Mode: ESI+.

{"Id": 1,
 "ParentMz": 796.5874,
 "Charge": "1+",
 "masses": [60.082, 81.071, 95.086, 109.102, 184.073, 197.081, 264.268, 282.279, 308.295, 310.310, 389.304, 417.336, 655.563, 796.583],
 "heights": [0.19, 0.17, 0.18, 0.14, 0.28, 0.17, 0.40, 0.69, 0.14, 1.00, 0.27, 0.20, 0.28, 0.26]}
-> Tentative composition C45H83NO8P+. Likely class: Glycerophospholipids. (p = 0.58). It comes off at 21.3 min.
Assigned peaks: 60.082: C3H10N+; 81.071: C6H9+; 95.086: C7H11+; 109.102: C8H13+; 197.081: C10H13O4+; 282.279: C18H36NO+; 308.295: C20H38NO+; 796.583: C45H83NO8P+ (precursor)

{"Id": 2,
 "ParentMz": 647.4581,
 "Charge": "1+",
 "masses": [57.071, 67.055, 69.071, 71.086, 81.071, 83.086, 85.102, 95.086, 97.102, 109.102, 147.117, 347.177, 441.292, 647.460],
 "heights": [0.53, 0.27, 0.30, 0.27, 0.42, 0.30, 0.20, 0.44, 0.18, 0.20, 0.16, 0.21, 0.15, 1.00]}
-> Likely formula C42H63O3P ([M+H]+, ion C42H64O3P+). This scan alone may not settle the call. (p = 0.77). It comes off at 21.3 min.
Ranked candidates for C42H63O3P [M+H]+: Irgafos 168, CC(C)(C)c1ccc(OP(Oc2ccc(C(C)(C)C)cc2C(C)(C)C)Oc2ccc(C(C)(C)C)cc2C(C)(C)C)c(C(C)(C)C)c1: 30%; tris(3,5-ditert-butylphenyl) phosphite, CC(C)(C)c1cc(OP(Oc2cc(C(C)(C)C)cc(C(C)(C)C)c2)Oc2cc(C(C)(C)C)cc(C(C)(C)C)c2)cc(C(C)(C)C)c1: 5%; something else: 65%
Assigned peaks: 57.071: C4H9+; 67.055: C5H7+; 69.071: C5H9+; 71.086: C5H11+; 81.071: C6H9+; 83.086: C6H11+; 85.102: C6H13+; 95.086: C7H11+; 97.102: C7H13+; 109.102: C8H13+; 147.117: C11H15+; 647.460: C42H64O3P+ (precursor)

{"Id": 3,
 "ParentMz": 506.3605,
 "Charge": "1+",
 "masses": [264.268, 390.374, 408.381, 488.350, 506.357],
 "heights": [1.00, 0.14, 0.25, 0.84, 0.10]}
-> Composition C26H53NO6P+; not identified further. It comes off at 21.3 min.

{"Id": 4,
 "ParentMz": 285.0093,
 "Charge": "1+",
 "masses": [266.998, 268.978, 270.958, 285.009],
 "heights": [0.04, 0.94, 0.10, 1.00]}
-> Likely inorganic or metal-containing ion. (p = 0.80). It comes off at 21.3 min.

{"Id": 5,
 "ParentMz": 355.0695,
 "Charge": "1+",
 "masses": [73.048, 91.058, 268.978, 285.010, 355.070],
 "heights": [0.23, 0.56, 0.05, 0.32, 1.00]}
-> Likely siloxane background ion. (p = 0.95). It comes off at 21.3 min.

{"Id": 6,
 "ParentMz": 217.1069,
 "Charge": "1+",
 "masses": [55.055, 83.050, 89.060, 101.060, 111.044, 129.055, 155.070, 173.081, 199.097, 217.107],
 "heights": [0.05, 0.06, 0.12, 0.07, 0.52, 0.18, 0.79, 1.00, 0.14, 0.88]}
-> [M+H]+ of C10H16O5; best candidate, uncertain: Lactone G (AA-DEG), O=C1CCCCC(=O)OCCOCCO1. (p = 0.61). It comes off at 21.3 min.
Ranked candidates for C10H16O5 [M+H]+: Lactone G (AA-DEG), O=C1CCCCC(=O)OCCOCCO1: 61%; something else: 39%
Assigned peaks: 55.055: C4H7+; 83.050: C5H7O+; 89.060: C4H9O2+; 101.060: C5H9O2+; 111.044: C6H7O2+; 129.055: C6H9O3+ loss of C4H8O2; 155.070: C8H11O3+ loss of C2H6O2; 173.081: C8H13O4+ loss of C2H4O; 199.097: C10H15O4+ loss of H2O; 217.107: C10H17O5+ (precursor)

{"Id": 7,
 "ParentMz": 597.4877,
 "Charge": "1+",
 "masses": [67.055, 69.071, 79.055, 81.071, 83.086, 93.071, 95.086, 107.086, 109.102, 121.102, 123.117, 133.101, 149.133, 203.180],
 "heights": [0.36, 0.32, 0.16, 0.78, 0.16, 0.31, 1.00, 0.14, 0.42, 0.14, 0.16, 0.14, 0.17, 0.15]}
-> Tentative composition C39H65O4+. This scan alone may not settle the call. (p = 0.89). It comes off at 21.3 min.
Assigned peaks: 67.055: C5H7+; 69.071: C5H9+; 79.055: C6H7+; 81.071: C6H9+; 83.086: C6H11+; 93.071: C7H9+; 95.086: C7H11+; 107.086: C8H11+; 109.102: C8H13+; 121.102: C9H13+; 123.117: C9H15+; 133.101: C10H13+; 149.133: C11H17+; 203.180: C15H23+

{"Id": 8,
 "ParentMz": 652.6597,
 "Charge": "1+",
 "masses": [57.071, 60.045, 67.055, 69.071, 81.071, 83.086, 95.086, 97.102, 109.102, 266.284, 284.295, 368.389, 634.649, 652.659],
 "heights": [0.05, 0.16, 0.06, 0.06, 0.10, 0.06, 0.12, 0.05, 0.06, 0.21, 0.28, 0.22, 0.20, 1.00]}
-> Composition C42H86NO3+; not identified further. It comes off at 21.3 min.

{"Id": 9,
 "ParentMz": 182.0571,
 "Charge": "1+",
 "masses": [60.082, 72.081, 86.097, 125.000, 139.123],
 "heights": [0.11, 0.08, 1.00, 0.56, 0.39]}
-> Likely formula C5H12NO4P ([M+H]+, ion C5H13NO4P+). (p = 0.78). It comes off at 21.4 min.
Assigned peaks: 60.082: C3H10N+; 72.081: C4H10N+; 86.097: C5H12N+ loss of HO4P; 125.000: C2H6O4P+ loss of C3H7N

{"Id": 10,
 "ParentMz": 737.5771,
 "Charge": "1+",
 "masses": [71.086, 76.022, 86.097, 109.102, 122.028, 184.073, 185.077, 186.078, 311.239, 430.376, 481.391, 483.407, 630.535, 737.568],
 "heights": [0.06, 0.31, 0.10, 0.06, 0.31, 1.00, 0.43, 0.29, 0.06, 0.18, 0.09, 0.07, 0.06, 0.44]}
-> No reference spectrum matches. No formula scored well. Low-mass fragments fit 109.102 C8H13+, 86.097 C5H12N+, 71.086 C5H11+. It comes off at 21.4 min.

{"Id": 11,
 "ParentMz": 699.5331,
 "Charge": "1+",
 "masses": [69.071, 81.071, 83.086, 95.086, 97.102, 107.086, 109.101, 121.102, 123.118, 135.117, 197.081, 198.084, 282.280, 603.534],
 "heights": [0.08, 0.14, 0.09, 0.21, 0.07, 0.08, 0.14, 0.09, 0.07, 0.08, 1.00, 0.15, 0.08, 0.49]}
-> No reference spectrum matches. No formula scored well. Low-mass fragments fit 135.117 C10H15+, 123.118 C9H15+, 121.102 C9H13+, 109.101 C8H13+, 107.086 C8H11+, 97.102 C7H13+, 95.086 C7H11+, 83.086 C6H11+, 81.071 C6H9+, 69.071 C5H9+. It comes off at 21.4 min.

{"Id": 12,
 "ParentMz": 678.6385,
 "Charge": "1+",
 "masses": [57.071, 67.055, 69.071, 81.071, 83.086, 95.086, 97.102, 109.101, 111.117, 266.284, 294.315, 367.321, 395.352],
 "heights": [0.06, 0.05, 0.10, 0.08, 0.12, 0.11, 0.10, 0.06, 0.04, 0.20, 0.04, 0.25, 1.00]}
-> Composition C43H84NO4+; not identified further. It comes off at 21.4 min.

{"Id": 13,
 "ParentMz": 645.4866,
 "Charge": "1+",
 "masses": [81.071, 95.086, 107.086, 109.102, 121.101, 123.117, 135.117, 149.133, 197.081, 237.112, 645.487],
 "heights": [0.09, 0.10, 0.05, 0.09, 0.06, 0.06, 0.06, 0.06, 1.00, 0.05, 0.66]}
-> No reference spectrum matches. No formula scored well. Low-mass fragments fit 149.133 C11H17+, 135.117 C10H15+, 123.117 C9H15+, 121.101 C9H13+, 109.102 C8H13+, 107.086 C8H11+, 95.086 C7H11+, 81.071 C6H9+. It comes off at 21.4 min.

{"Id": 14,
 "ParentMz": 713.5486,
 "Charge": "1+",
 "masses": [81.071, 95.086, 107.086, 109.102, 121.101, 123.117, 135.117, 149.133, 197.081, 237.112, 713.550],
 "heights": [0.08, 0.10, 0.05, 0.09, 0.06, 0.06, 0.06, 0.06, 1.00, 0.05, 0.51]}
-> Tentative composition C48H73O4+. (p = 0.55). It comes off at 21.4 min.
Assigned peaks: 81.071: C6H9+; 95.086: C7H11+; 107.086: C8H11+; 109.102: C8H13+; 121.101: C9H13+; 123.117: C9H15+; 135.117: C10H15+; 149.133: C11H17+; 197.081: C10H13O4+; 713.550: C48H73O4+ (precursor)

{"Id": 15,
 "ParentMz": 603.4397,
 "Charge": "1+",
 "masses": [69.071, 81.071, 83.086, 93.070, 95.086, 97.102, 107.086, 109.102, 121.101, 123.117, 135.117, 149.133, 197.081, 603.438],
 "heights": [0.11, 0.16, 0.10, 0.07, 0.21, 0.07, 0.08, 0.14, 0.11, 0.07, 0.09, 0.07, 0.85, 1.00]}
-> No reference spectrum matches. Candidate ion formulas, none certain: C40H59O4+ (90% of fragment height). The first would be C40H58O4 as [M+H]+. Assuming C40H59O4+: main product ions: 197.081 C10H13O4+, 149.133 C11H17+, 135.117 C10H15+, 123.117 C9H15+, 121.101 C9H13+, 109.102 C8H13+, 107.086 C8H11+, 97.102 C7H13+, 95.086 C7H11+, 93.070 C7H9+, 83.086 C6H11+, 81.071 C6H9+, 69.071 C5H9+. It comes off at 21.4 min.

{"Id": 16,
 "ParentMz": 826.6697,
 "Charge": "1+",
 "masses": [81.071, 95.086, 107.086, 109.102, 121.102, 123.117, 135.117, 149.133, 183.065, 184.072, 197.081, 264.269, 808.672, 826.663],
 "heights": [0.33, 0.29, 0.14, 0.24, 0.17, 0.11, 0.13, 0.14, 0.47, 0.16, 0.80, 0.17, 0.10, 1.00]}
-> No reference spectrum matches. No formula scored well. Low-mass fragments fit 149.133 C11H17+, 135.117 C10H15+, 123.117 C9H15+, 121.102 C9H13+, 109.102 C8H13+, 107.086 C8H11+, 95.086 C7H11+, 81.071 C6H9+. It comes off at 21.4 min.

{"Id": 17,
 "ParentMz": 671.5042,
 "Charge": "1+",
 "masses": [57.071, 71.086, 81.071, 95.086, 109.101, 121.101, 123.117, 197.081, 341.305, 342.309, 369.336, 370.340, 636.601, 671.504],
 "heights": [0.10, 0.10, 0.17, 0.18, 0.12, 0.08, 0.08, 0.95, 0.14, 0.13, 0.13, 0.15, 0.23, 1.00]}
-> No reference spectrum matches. No formula scored well. Low-mass fragments fit 123.117 C9H15+, 121.101 C9H13+, 109.101 C8H13+, 95.086 C7H11+, 81.071 C6H9+, 71.086 C5H11+. It comes off at 21.4 min.

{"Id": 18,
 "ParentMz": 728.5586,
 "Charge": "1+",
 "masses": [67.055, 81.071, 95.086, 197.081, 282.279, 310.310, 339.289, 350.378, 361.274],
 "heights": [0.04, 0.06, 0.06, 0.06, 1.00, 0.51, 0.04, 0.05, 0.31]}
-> Probably PE O-36:3, C41H78NO7P, as [M+H]+. (p = 0.82). It comes off at 21.4 min.
Assigned peaks: 67.055: C5H7+; 81.071: C6H9+; 95.086: C7H11+; 197.081: C10H13O4+; 282.279: C18H36NO+

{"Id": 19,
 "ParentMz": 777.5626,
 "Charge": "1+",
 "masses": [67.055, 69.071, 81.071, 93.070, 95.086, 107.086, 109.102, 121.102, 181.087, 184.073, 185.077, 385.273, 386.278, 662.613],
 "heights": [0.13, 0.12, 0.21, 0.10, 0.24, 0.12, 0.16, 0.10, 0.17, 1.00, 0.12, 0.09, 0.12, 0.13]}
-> Tentative composition C45H79NO7P+. Likely class: Glycerophospholipids. What was isolated is the M+1 isotope of that ion. (p = 0.86). It comes off at 21.5 min.

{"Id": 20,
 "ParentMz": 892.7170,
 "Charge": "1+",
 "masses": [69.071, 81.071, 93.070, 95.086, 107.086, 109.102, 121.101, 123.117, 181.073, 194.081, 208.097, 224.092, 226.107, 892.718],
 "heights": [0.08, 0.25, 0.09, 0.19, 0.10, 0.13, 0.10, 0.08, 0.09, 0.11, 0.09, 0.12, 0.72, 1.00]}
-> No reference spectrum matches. No formula scored well. Low-mass fragments fit 123.117 C9H15+, 121.101 C9H13+, 109.102 C8H13+, 107.086 C8H11+, 95.086 C7H11+, 93.070 C7H9+, 81.071 C6H9+, 69.071 C5H9+. It comes off at 21.5 min.

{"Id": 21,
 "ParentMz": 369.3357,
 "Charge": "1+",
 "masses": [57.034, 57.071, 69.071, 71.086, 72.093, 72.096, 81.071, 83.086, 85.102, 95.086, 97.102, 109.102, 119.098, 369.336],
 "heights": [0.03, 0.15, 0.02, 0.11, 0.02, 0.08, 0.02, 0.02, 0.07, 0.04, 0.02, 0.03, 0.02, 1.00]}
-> Probably MG 20:0, C23H46O4, as [M+H-H2O]+. (p = 0.78). It comes off at 21.5 min.
Assigned peaks: 57.034: C3H5O+; 57.071: C4H9+; 69.071: C5H9+; 71.086: C5H11+; 81.071: C6H9+; 83.086: C6H11+; 85.102: C6H13+; 95.086: C7H11+; 97.102: C7H13+; 109.102: C8H13+; 369.336: C23H45O3+ (precursor)

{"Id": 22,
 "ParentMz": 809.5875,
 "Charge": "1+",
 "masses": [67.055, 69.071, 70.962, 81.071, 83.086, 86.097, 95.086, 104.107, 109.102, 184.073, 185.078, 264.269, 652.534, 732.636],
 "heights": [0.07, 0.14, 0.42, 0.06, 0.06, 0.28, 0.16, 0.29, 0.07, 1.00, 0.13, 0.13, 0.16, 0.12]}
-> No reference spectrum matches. No formula scored well. Low-mass fragments fit 109.102 C8H13+, 104.107 C5H14NO+, 95.086 C7H11+, 86.097 C5H12N+, 83.086 C6H11+, 81.071 C6H9+, 69.071 C5H9+, 67.055 C5H7+. Commonly read as 104.107 (choline), though other structures fit. It comes off at 21.5 min.

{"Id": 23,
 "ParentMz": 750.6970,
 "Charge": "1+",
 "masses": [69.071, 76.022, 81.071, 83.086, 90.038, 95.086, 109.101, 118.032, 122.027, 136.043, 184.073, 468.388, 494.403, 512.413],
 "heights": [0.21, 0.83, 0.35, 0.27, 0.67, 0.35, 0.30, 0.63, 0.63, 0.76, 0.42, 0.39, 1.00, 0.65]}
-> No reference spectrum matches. No formula scored well. Low-mass fragments fit 109.101 C8H13+, 95.086 C7H11+, 83.086 C6H11+, 81.071 C6H9+. It comes off at 21.5 min.

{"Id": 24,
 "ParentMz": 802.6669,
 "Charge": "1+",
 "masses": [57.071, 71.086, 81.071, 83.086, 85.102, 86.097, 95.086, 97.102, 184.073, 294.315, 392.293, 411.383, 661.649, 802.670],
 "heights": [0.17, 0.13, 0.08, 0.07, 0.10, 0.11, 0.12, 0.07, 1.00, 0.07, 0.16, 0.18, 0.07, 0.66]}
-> Tentative composition C46H93NO7P+. Likely class: Glycerophospholipids. (p = 0.75). It comes off at 21.5 min.
Assigned peaks: 57.071: C4H9+; 71.086: C5H11+; 81.071: C6H9+; 83.086: C6H11+; 85.102: C6H13+; 86.097: C5H12N+; 95.086: C7H11+; 97.102: C7H13+; 392.293: C20H43NO4P+; 661.649: C44H85O3+; 802.670: C46H93NO7P+ (precursor)

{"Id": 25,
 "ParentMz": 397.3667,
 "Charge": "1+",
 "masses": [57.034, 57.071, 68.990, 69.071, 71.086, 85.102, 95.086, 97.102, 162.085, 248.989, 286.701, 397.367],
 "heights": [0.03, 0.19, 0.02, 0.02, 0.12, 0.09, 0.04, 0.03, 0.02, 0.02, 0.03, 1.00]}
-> Tentatively the lipid MG 22:0 (C25H50O4, [M+H-H2O]+). (p = 0.53). It comes off at 21.5 min.
Assigned peaks: 57.034: C3H5O+; 57.071: C4H9+; 69.071: C5H9+; 71.086: C5H11+; 85.102: C6H13+; 95.086: C7H11+; 97.102: C7H13+; 397.367: C25H49O3+ (precursor)

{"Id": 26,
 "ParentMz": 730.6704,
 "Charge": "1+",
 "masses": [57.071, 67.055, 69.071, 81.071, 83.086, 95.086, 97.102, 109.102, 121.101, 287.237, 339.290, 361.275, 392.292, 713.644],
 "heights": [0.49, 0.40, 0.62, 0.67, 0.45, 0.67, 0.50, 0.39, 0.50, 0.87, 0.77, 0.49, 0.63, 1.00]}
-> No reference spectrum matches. No formula scored well. Low-mass fragments fit 121.101 C9H13+, 109.102 C8H13+, 97.102 C7H13+, 95.086 C7H11+, 83.086 C6H11+, 81.071 C6H9+, 69.071 C5H9+, 67.055 C5H7+, 57.071 C4H9+. It comes off at 21.5 min.

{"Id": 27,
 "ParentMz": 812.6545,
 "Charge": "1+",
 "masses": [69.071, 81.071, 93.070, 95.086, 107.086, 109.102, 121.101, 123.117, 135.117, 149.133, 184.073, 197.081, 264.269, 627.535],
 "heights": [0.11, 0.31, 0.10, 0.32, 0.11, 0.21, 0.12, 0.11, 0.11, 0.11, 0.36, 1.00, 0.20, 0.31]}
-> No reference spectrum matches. No formula scored well. Low-mass fragments fit 149.133 C11H17+, 135.117 C10H15+, 123.117 C9H15+, 121.101 C9H13+, 109.102 C8H13+, 107.086 C8H11+, 95.086 C7H11+, 93.070 C7H9+, 81.071 C6H9+, 69.071 C5H9+. It comes off at 21.5 min.

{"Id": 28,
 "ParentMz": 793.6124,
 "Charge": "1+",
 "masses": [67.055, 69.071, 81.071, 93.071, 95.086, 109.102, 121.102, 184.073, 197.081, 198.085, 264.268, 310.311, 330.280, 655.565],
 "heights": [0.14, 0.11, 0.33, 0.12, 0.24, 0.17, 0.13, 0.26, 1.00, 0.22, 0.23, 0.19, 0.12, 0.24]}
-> Tentative composition C49H86KO5+. It comes off at 21.5 min.
Assigned peaks: 67.055: C5H7+; 69.071: C5H9+; 81.071: C6H9+; 93.071: C7H9+; 95.086: C7H11+; 109.102: C8H13+; 121.102: C9H13+; 197.081: C10H13O4+

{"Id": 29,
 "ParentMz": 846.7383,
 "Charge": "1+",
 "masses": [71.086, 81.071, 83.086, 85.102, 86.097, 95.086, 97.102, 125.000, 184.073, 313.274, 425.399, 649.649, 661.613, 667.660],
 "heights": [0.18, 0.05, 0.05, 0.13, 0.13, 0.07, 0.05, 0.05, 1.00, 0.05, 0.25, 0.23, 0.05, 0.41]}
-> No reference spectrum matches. No formula scored well. Low-mass fragments fit 95.086 C7H11+, 86.097 C5H12N+, 85.102 C6H13+, 71.086 C5H11+. It comes off at 21.5 min.

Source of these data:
Source: Mus musculus
MS platform: Q Exactive
Study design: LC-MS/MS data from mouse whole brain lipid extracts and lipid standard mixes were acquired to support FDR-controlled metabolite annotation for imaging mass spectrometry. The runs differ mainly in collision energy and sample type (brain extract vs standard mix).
Run details: extract: chloroform lipid extract, 3x diluted; method: reverse phase LC, Q Exactive, positive mode; material: whole brain; genotype: wild type
Dataset: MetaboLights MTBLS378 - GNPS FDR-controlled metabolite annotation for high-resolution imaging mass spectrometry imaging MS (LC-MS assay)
